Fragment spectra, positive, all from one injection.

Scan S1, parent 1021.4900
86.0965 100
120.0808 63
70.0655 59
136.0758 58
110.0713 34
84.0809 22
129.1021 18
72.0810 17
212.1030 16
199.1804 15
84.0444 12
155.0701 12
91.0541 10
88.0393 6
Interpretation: By mass alone: 136.0758 C8H10NO+, 129.1021 C6H13N2O+, 120.0808 C8H10N+, 110.0713 C5H8N3+, 91.0541 C7H7+, 88.0393 C3H6NO2+, 86.0965 C5H12N+, 84.0809 C5H10N+, 84.0444 C4H6NO+, 72.0810 C4H10N+, 70.0655 C4H8N+. Observed at 5.7 min.

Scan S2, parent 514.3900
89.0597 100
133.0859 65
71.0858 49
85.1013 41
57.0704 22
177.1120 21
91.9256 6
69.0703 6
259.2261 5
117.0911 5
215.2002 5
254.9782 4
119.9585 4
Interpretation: By mass alone: 133.0859 C6H13O3+, 89.0597 C4H9O2+, 85.1013 C6H13+, 71.0858 C5H11+, 69.0703 C5H9+, 57.0704 C4H9+. Observed at 5.7 min.

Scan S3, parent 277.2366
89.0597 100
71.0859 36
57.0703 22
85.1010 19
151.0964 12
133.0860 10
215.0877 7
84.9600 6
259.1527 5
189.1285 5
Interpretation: [M+H]+ of C15H32O4; best candidate, uncertain: 2-[2-(2-nonoxyethoxy)ethoxy]ethanol, CCCCCCCCCOCCOCCOCCO. Class: Organooxygen compounds. Estimated probability 0.63. Observed at 5.8 min.
Peaks: 151.0964 C6H15O4+ loss of C9H18; 85.1010 C6H13+ loss of C9H20O4; 71.0859 C5H11+; 57.0703 C4H9+
Possible structures for C15H32O4 [M+H]+ (probability): 2-[2-(2-nonoxyethoxy)ethoxy]ethanol, CCCCCCCCCOCCOCCOCCO: 0.63; other: 0.37

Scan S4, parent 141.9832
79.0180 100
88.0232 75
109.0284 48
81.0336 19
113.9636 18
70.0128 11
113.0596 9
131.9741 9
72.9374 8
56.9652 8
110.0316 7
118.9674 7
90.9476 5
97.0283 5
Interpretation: By mass alone: 79.0180 C5H3O+. Observed at 5.8 min.

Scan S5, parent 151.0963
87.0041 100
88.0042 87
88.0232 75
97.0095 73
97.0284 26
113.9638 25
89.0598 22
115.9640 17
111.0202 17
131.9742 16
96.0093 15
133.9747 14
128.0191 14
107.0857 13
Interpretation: The ion is C6H15O4+. Much of the strong signal is not assigned to this ion. Observed at 6.1 min.

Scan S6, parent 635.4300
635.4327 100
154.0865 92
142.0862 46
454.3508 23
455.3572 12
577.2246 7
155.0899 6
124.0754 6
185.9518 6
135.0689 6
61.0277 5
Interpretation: By mass alone: 154.0865 C8H12NO2+, 142.0862 C7H12NO2+. Observed at 6.3 min.

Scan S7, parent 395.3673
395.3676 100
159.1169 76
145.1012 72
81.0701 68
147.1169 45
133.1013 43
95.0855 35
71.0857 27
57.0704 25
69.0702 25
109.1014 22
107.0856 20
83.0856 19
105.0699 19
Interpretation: Ion C29H47+, likely [M+H-2H2O]+ of C29H50O2; structure open. Class: Steroids and steroid derivatives. Estimated probability 0.86. Observed at 7.4 min.
Peaks: 395.3676 C29H47+ (precursor); 159.1169 C12H15+; 147.1169 C11H15+; 145.1012 C11H13+; 133.1013 C10H13+; 109.1014 C8H13+; 107.0856 C8H11+; 105.0699 C8H9+; 95.0855 C7H11+; 83.0856 C6H11+; 81.0701 C6H9+; 71.0857 C5H11+; 69.0702 C5H9+; 57.0704 C4H9+

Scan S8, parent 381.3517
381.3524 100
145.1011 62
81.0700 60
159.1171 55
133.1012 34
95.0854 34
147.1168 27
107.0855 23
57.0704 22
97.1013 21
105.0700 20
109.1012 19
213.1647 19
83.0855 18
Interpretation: Ion C28H45+, likely [M+H-2H2O]+ of C28H48O2; structure open. Estimated probability 0.82. Observed at 8.7 min.
Peaks: 381.3524 C28H45+ (precursor); 213.1647 C16H21+ loss of C12H24; 159.1171 C12H15+; 147.1168 C11H15+; 145.1011 C11H13+; 133.1012 C10H13+; 109.1012 C8H13+; 107.0855 C8H11+; 105.0700 C8H9+; 97.1013 C7H13+; 95.0854 C7H11+; 83.0855 C6H11+; 81.0700 C6H9+; 57.0704 C4H9+
Possible structures for C28H48O2 [M+H-2H2O]+ (probability): CC(C)C(C)CCC(C)C1CCC2C3C(O)C=C4CC(O)CCC4(C)C3CCC12C: 0.10; other: 0.90

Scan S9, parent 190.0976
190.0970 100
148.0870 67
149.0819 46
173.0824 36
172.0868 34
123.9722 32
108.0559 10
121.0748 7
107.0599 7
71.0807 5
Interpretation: Ion C10H12N3O+, likely [M+H]+ of C10H11N3O; structure open. Observed at 9.2 min.

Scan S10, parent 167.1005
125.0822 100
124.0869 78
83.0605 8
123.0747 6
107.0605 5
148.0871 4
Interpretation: The ion is C8H12N3O+. The selected precursor is its M+1 isotope peak. Observed at 10.1 min.

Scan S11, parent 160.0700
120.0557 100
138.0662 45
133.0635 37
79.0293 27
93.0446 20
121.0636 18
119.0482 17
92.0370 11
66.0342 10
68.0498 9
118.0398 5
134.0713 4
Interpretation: By mass alone: 93.0446 C5H5N2+. Observed at 10.5 min.

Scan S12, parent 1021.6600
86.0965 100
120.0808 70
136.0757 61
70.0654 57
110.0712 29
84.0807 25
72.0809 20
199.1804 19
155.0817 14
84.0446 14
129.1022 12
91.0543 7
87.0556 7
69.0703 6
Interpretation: By mass alone: 155.0817 C7H11N2O2+, 136.0757 C8H10NO+, 129.1022 C6H13N2O+, 120.0808 C8H10N+, 110.0712 C5H8N3+, 91.0543 C7H7+, 87.0556 C3H7N2O+, 86.0965 C5H12N+, 84.0807 C5H10N+, 84.0446 C4H6NO+, 72.0809 C4H10N+, 70.0654 C4H8N+, 69.0703 C5H9+. Observed at 12.0 min.

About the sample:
Sample origin: Homo sapiens
Instrument: Q Exactive
Preparation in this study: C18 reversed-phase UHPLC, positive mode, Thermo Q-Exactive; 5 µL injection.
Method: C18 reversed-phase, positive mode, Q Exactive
Time: waking
Data set: SEED - - part 1 Jan 2018
Keywords: SEED, Human
Repository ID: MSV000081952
